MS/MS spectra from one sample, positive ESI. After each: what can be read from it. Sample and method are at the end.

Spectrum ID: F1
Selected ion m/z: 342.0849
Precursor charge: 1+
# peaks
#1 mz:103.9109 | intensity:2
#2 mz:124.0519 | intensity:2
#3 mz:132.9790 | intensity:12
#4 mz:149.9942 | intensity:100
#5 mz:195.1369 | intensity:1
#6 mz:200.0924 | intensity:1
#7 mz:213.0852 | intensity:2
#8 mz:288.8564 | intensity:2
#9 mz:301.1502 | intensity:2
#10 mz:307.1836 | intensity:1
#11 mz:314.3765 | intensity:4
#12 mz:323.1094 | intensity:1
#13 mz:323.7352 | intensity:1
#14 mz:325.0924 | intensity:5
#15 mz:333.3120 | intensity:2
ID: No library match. Candidate ion formulas, none certain: C13H17N3O6P+ (score 0.25, explains 43%). Retention 884 s. CE 35.

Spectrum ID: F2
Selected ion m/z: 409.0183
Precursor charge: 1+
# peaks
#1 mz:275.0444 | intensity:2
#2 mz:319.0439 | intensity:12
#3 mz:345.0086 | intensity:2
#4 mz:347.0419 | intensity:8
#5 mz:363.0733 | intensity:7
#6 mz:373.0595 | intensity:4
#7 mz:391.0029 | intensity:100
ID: Reads as inorganic or metal-containing ion. A better scan would help confirm this. Confidence 0.78. Retention 891 s. CE 35.

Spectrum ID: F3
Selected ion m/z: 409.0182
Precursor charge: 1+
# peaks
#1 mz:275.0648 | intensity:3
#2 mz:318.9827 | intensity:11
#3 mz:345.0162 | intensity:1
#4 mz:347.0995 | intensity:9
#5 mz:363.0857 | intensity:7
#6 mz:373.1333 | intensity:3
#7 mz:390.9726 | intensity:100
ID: Reads as inorganic or metal-containing ion. A better scan would help confirm this. Confidence 0.78. Retention 898 s. CE 35.

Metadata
Listed for the study as a whole: Petroselinum crispum, blank sample
Mass spectrometer: LTQ-FT (Thermo Fisher Scientific)
This injection: cultivar: Paramount; tissue: root; organism: Petroselinum crispum; treatment: cultivation shelf grown
Study: LC-MS analysis of parsley
